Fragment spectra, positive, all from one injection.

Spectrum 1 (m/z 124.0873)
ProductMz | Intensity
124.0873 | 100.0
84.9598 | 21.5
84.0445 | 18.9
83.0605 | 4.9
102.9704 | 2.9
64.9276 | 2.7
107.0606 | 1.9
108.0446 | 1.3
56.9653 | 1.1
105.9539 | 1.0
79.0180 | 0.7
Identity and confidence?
Tentative composition C6H10N3+. The call may need more than this one scan. Retention 5.3 min.

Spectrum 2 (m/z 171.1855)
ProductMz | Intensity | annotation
100.1121 | 100.0 | C6H14N+ (loss of C4H9N)
148.9773 | 29.4 | 
89.0710 | 13.6 | 
130.9667 | 11.2 | 
128.1438 | 9.6 | C8H18N+ (loss of C2H5N)
88.9527 | 8.6 | 
72.0447 | 8.2 | 
150.0140 | 8.0 | 
171.1857 | 6.2 | precursor
83.0858 | 6.0 | C6H11+ (loss of C4H12N2)
142.1467 | 5.9 | 
132.0040 | 5.4 | 
72.0811 | 5.4 | C4H10N+ (loss of C6H13N)
101.1156 | 4.7 | 
131.9301 | 4.5 | 
149.9407 | 4.4 | 
125.0963 | 4.1 | 
55.0547 | 3.9 | 
109.1015 | 3.8 | 
122.0194 | 3.8 | 
111.0806 | 3.2 | 
Best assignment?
Likely formula C10H22N2 ([M+H]+, ion C10H23N2+). A better scan would help confirm this. (p = 0.83). Retention 5.3 min.
Ranked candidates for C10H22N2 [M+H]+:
16% N,N,N',N'-tetraethylethene-1,2-diamine, CCN(C=CN(CC)CC)CC
84% not listed

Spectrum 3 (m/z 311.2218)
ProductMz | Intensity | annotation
98.9843 | 100.0 | 
111.0442 | 45.2 | C6H7O2+
247.2056 | 39.8 | C17H27O+ (loss of CH2O2 + H2O)
295.2272 | 30.2 | 
81.0701 | 29.6 | C6H9+
57.0704 | 26.1 | C4H9+
275.2009 | 23.2 | C18H27O2+ (loss of 2 H2O)
95.0856 | 23.2 | C7H11+
69.0702 | 22.2 | C5H9+
67.0546 | 21.4 | C5H7+
79.0544 | 20.5 | C6H7+
293.2113 | 20.3 | C18H29O3+ (loss of H2O)
277.2166 | 16.8 | 
109.1014 | 16.6 | C8H13+
107.0857 | 16.0 | C8H11+
93.0700 | 15.8 | C7H9+
229.1953 | 15.3 | C17H25+ (loss of CH6O4)
153.1276 | 14.6 | C10H17O+
83.0856 | 14.3 | C6H11+
121.1014 | 13.8 | C9H13+
209.1541 | 13.3 | C13H21O2+
179.1431 | 12.7 | C12H19O+
133.1016 | 12.3 | C10H13+
123.1171 | 12.3 | C9H15+
147.1172 | 12.3 | C11H15+
71.0859 | 11.9 | C5H11+
135.0808 | 10.6 | C9H11O+
248.2094 | 9.8 | 
What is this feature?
Composition C18H31O4+; not identified further. (p = 1.00). Retention 5.3 min.

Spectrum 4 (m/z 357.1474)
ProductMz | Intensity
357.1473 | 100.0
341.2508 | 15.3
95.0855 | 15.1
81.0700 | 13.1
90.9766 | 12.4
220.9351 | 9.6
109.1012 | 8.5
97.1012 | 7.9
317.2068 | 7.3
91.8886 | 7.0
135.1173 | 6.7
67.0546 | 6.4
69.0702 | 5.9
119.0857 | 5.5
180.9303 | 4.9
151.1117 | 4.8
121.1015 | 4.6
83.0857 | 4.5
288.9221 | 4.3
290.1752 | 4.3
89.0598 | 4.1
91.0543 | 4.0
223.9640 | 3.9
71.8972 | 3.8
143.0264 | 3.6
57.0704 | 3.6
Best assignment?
Low-mass fragments fit 151.1117 C10H15O+, 135.1173 C10H15+, 121.1015 C9H13+, 119.0857 C9H11+, 109.1012 C8H13+, 97.1012 C7H13+, 95.0855 C7H11+, 91.0543 C7H7+, 89.0598 C4H9O2+, 83.0857 C6H11+, 81.0700 C6H9+, 69.0702 C5H9+, 67.0546 C5H7+, 57.0704 C4H9+. Commonly read as 91.0543 (benzyl or tropylium), 89.0598 (polyethylene glycol unit), though other structures fit. Retention 5.3 min.

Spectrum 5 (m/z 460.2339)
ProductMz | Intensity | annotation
165.0911 | 100.0 | C10H13O2+
233.1173 | 52.6 | C14H17O3+
149.0600 | 46.3 | C9H9O2+
105.0336 | 39.6 | C7H5O+
277.1430 | 35.7 | C16H21O4+
149.0964 | 32.6 | C10H13O+
81.0700 | 30.2 | C6H9+
95.0856 | 27.9 | C7H11+
119.0857 | 27.2 | C9H11+
123.1169 | 20.2 | C9H15+
169.1011 | 19.0 | C13H13+
205.1226 | 17.8 | C13H17O2+
189.1280 | 17.6 | C13H17O+
69.0702 | 15.1 | C5H9+
89.0598 | 14.7 | 
109.1013 | 13.6 | C8H13+
90.9767 | 12.0 | 
251.1275 | 11.9 | C14H19O4+
97.1014 | 11.7 | C7H13+
121.1014 | 11.5 | C9H13+
149.1325 | 10.7 | C11H17+
234.1210 | 10.6 | 
187.1124 | 10.5 | C13H15O+
67.0546 | 10.3 | C5H7+
191.1068 | 9.0 | C12H15O2+
107.0856 | 8.8 | C8H11+
151.0757 | 8.3 | C9H11O2+
133.0864 | 8.3 | 
Identity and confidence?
Likely formula C25H30O7 ([M+NH4]+, ion C25H34NO7+). (p = 0.88). Retention 5.3 min.

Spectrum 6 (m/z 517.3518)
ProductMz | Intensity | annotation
517.3521 | 100.0 | precursor
104.1071 | 15.8 | 
163.0753 | 15.6 | C10H11O2+
89.0597 | 13.1 | 
293.2115 | 10.9 | C18H29O3+
133.0863 | 10.6 | 
90.9767 | 10.5 | 
91.8878 | 9.9 | 
71.0859 | 9.6 | C5H11+
119.0855 | 8.9 | C9H11+
502.1068 | 8.6 | 
163.8837 | 8.6 | 
390.0992 | 8.6 | 
165.0540 | 8.5 | C9H9O3+
93.0700 | 8.1 | C7H9+
159.0440 | 7.9 | C10H7O2+
95.0331 | 7.6 | C2H7O4+
106.8637 | 7.5 | 
79.0543 | 7.4 | C6H7+
71.0493 | 7.3 | C4H7O+
108.1053 | 7.2 | 
66.0778 | 6.6 | 
Identity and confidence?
Tentative composition C31H49O6+. A better scan would help confirm this. (p = 0.81). Retention 5.3 min.

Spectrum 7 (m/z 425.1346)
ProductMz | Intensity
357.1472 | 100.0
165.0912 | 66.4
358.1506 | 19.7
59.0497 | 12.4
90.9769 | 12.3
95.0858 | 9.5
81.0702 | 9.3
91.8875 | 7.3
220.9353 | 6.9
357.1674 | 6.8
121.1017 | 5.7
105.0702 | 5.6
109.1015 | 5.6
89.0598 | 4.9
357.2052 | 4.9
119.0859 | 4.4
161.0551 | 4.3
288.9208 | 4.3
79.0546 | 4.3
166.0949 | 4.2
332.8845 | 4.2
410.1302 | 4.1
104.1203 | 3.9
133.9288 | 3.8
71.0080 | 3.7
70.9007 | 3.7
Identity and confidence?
Low-mass fragments fit 121.1017 C9H13+, 109.1015 C8H13+, 105.0702 C8H9+, 95.0858 C7H11+, 81.0702 C6H9+, 59.0497 C3H7O+. Retention 5.3 min.

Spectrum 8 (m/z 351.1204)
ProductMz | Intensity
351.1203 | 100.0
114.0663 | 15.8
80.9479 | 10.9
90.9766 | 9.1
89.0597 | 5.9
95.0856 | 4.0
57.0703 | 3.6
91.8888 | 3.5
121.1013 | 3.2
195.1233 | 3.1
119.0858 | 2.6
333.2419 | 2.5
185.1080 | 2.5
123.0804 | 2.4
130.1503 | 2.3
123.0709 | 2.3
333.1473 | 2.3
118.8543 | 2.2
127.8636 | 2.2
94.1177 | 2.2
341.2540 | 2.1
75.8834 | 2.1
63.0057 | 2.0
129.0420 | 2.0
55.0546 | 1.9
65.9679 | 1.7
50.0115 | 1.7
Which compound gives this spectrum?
Composition C19H20NaO5+; not identified further. Another ion of the same compound would help confirm this. Retention 5.3 min.

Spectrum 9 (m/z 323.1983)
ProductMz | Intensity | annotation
137.0002 | 100.0 | C3H6O4P+
211.0733 | 22.9 | C7H16O5P+
155.0105 | 13.4 | C3H8O5P+
267.1355 | 7.5 | C11H24O5P+ (loss of C4H8)
193.0629 | 4.2 | C7H14O4P+
138.0036 | 3.2 | 
Annotation?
Likely butyl 3-dibutoxyphosphorylpropanoate, CCCCOC(=O)CCP(=O)(OCCCC)OCCCC (C15H31O5P, [M+H]+). Likely class: Organic phosphonic acids and derivatives. (p = 0.73). Retention 5.3 min.
Ranked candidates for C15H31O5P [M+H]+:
73% butyl 3-dibutoxyphosphorylpropanoate, CCCCOC(=O)CCP(=O)(OCCCC)OCCCC
27% not listed

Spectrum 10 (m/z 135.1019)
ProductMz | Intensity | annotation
73.0651 | 100.0 | C4H9O+ (piece *CCOCC)
89.0598 | 16.5 | C4H9O2+ (loss of C2H6O)
107.0857 | 9.0 | 
93.0699 | 8.3 | 
74.0686 | 5.6 | 
91.0544 | 4.5 | 
71.0295 | 3.5 | 
91.8891 | 3.4 | 
What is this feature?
Likely 2-(2-Ethoxyethoxy)ethanol, CCOCCOCCO (C6H14O3, [M+H]+). Likely class: Organooxygen compounds. A better scan would help confirm this. (p = 0.78). Retention 5.4 min.
Ranked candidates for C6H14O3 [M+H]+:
78% 2-(2-Ethoxyethoxy)ethanol, CCOCCOCCO
22% not listed

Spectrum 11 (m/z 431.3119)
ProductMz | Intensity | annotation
59.0496 | 100.0 | C3H7O+
145.0610 | 73.6 | C5H9N2O3+
90.9767 | 49.9 | 
106.0500 | 33.9 | C3H8NO3+
226.9516 | 33.8 | 
158.9641 | 25.3 | 
326.2695 | 21.4 | C19H36NO3+
119.0858 | 19.6 | C9H11+
89.0598 | 19.1 | 
117.0912 | 18.7 | C6H13O2+
133.0860 | 18.1 | 
413.3026 | 17.4 | C22H41N2O5+ (loss of H2O)
298.2743 | 16.8 | C18H36NO2+
60.0448 | 13.5 | C2H6NO+
395.2916 | 10.1 | C22H39N2O4+ (loss of 2 H2O)
116.0344 | 9.8 | C4H6NO3+
280.2635 | 9.4 | C18H34NO+
149.1329 | 8.0 | C11H17+
57.0340 | 7.9 | C3H5O+
175.1334 | 7.8 | C9H19O3+
81.0701 | 7.4 | C6H9+
97.1015 | 7.1 | C7H13+
87.0442 | 7.1 | C4H7O2+
327.2728 | 7.0 | 
95.0856 | 6.8 | C7H11+
121.1014 | 6.8 | C9H13+
99.0805 | 6.0 | C6H11O+
111.1168 | 6.0 | C8H15+
Identity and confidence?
Likely formula C22H42N2O6 ([M+H]+, ion C22H43N2O6+). Likely class: Carboxylic acids and derivatives. A better scan would help confirm this. (p = 0.92). Retention 5.4 min.
Ranked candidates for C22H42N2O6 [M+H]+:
25% N-3-hydroxy-13-methyl-hexadecanoyl glycyl-serine, CC(C)CCCCCCCCCCCC(O)CC(=O)NCC(=O)NC(CO)C(=O)O
75% not listed

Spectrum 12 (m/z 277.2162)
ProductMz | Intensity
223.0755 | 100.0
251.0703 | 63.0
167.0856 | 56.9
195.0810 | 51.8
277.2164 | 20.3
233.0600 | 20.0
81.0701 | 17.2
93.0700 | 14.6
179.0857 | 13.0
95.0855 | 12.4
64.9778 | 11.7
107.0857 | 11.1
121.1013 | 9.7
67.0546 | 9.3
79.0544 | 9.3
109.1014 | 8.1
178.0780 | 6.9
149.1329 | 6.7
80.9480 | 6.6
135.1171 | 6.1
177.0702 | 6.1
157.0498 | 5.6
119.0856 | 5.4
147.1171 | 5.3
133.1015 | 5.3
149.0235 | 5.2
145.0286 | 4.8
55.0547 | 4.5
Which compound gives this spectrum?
Composition C18H29O2+; not identified further. Some main peaks are unassigned, so the spectrum may be mixed. Retention 5.4 min.

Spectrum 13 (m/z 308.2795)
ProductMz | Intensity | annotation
89.0598 | 100.0 | 
291.1955 | 89.8 | 
151.0966 | 79.1 | C6H15O4+
57.0704 | 44.0 | C4H9+
165.0911 | 32.1 | 
71.0858 | 29.8 | C5H11+
133.0862 | 27.8 | 
85.1013 | 26.3 | C6H13+
291.2529 | 21.6 | C16H35O4+ (loss of NH3)
143.1068 | 19.1 | C8H15O2+
93.0699 | 16.2 | C7H9+
149.0598 | 15.8 | 
245.1902 | 14.9 | 
292.1991 | 11.9 | 
263.2008 | 10.0 | 
83.0857 | 8.5 | C6H11+
127.1119 | 8.1 | C8H15O+
95.0856 | 7.8 | C7H11+
109.1013 | 7.5 | C8H13+
193.1228 | 7.5 | 
90.9767 | 6.9 | 
292.2565 | 6.3 | 
79.0544 | 5.9 | C6H7+
179.1073 | 5.7 | 
67.0546 | 5.5 | C5H7+
157.0860 | 5.2 | 
107.0702 | 5.0 | C4H11O3+
123.0443 | 4.9 | 
Identity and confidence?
Tentatively 2-[2-(2-decoxyethoxy)ethoxy]ethanol, CCCCCCCCCCOCCOCCOCCO or a related isomer (C16H34O4, [M+NH4]+). Likely class: Organooxygen compounds. (p = 0.50). Retention 5.4 min.
Ranked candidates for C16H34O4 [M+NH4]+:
38% 2-[2-(2-decoxyethoxy)ethoxy]ethanol, CCCCCCCCCCOCCOCCOCCO
4% 2-[2-[2-(7-methylnonoxy)ethoxy]ethoxy]ethanol, CCC(C)CCCCCCOCCOCCOCCO
4% 2-[2-[2-(8-methylnonoxy)ethoxy]ethoxy]ethanol, CC(C)CCCCCCCOCCOCCOCCO
54% not listed

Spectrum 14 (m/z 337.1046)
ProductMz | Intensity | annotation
337.1047 | 100.0 | precursor
95.0856 | 53.1 | C7H11+
81.0701 | 44.8 | C6H9+
161.1325 | 43.3 | 
121.1014 | 39.4 | C9H13+
189.1642 | 34.9 | 
133.1016 | 32.1 | C10H13+
229.1951 | 30.1 | 
119.0858 | 27.6 | C9H11+
109.1014 | 25.2 | C8H13+
135.1171 | 25.0 | C10H15+
107.0857 | 23.8 | C8H11+
147.1172 | 21.4 | C11H15+
303.2320 | 21.1 | 
105.0699 | 19.5 | C8H9+
93.0699 | 18.3 | C7H9+
123.1170 | 17.8 | 
149.1327 | 12.6 | 
175.1484 | 11.4 | 
159.1170 | 11.0 | C12H15+
285.2212 | 10.5 | 
173.1328 | 10.2 | 
267.2109 | 9.7 | 
193.1227 | 9.5 | 
67.0545 | 8.7 | C5H7+
99.0441 | 7.9 | C5H7O2+
247.1694 | 7.8 | 
145.1016 | 7.5 | C11H13+
Annotation?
Likely formula C18H18O5 ([M+Na]+, ion C18H18NaO5+). (p = 0.80). Retention 5.4 min.

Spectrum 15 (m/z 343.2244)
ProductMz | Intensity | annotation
343.2245 | 100.0 | precursor
163.0753 | 58.1 | C10H11O2+
105.0336 | 46.1 | C7H5O+
164.0788 | 7.5 | 
89.0597 | 6.2 | 
133.0862 | 4.4 | 
106.0370 | 3.6 | 
Identity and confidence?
Likely formula C20H32O3 ([M+Na]+, ion C20H32NaO3+). A better scan would help confirm this. (p = 0.89). Retention 5.4 min.
Ranked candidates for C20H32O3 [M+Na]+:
13% CC1=C(CCC(C)CC(=O)O)C2(C)CCCC(C)(C)C2CC1=O
5% 12,15-Epoxy-13,14-dimethyloctadeca-12,14,16-trienoic acid, CC=Cc1oc(CCCCCCCCCCC(=O)O)c(C)c1C
4% CC1=CC(=O)CC2C1(C)CCC(C)C2(C)CCC(C)CC(=O)O
4% 6-Oxocativic acid, CC1=CC(=O)C2C(C)(C)CCCC2(C)C1CCC(C)CC(=O)O
74% not listed

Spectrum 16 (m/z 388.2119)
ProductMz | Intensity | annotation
163.0754 | 100.0 | C10H11O2+
89.0598 | 73.4 | 
133.0861 | 33.6 | 
106.0502 | 31.2 | 
165.0912 | 23.2 | C10H13O2+
105.0339 | 20.6 | C7H5O+
149.0965 | 17.1 | C10H13O+
109.1015 | 11.9 | C8H13+
164.0787 | 10.2 | 
83.0857 | 10.1 | C6H11+
57.0704 | 10.0 | C4H9+
292.2633 | 9.4 | 
350.7318 | 7.6 | 
353.2463 | 7.5 | 
60.0449 | 7.4 | 
183.1038 | 7.3 | 
90.0630 | 7.2 | 
81.0700 | 6.9 | C6H9+
329.1798 | 6.6 | 
232.7920 | 6.6 | 
68.9307 | 6.5 | 
114.0548 | 6.5 | 
339.2180 | 6.4 | 
95.0753 | 6.3 | 
294.3502 | 6.0 | 
148.8154 | 5.4 | 
66.9507 | 4.6 | 
What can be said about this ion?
Tentative composition C22H30NO5+. (p = 0.71). Retention 5.5 min.

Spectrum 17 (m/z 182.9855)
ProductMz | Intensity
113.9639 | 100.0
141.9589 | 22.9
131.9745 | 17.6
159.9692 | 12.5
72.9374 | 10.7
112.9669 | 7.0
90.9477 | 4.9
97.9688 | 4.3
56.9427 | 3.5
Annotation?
Likely inorganic or metal-containing ion. (p = 0.80). Retention 5.5 min.

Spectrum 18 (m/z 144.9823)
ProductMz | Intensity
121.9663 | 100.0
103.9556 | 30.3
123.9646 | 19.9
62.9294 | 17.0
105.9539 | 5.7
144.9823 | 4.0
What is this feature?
Likely inorganic or metal-containing ion. (p = 0.80). Retention 5.5 min.

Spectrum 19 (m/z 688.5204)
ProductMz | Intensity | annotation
89.0598 | 100.0 | C4H9O2+
133.0863 | 53.6 | C6H13O3+
57.0704 | 45.8 | C4H9+
71.0859 | 36.8 | C5H11+
85.1013 | 25.9 | C6H13+
177.1124 | 13.7 | C8H17O4+
87.0442 | 9.5 | C4H7O2+
73.0651 | 7.7 | C4H9O+
117.0912 | 6.2 | C6H13O2+
69.0702 | 4.4 | C5H9+
111.1170 | 4.4 | C8H15+
90.0632 | 4.1 | 
99.1168 | 3.9 | 
97.1013 | 3.6 | 
131.0706 | 3.2 | 
83.0857 | 3.2 | 
Identity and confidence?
Tentatively CCCCCCCCCCCCOCCOCCOCCOCCOCCOCCOCCOCCOCCOCCOCCO or a related isomer (C34H70O12, [M+NH4]+). Likely class: Organooxygen compounds. (p = 0.57). Retention 5.6 min.
Ranked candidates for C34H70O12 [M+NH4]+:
57% CCCCCCCCCCCCOCCOCCOCCOCCOCCOCCOCCOCCOCCOCCOCCO
43% not listed

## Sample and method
Sample origin: Homo sapiens
Mass spectrometer: Q Exactive
Study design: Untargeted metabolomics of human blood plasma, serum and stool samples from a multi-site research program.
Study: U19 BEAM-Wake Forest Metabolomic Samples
Keywords: Serum, Plasma, Fecal
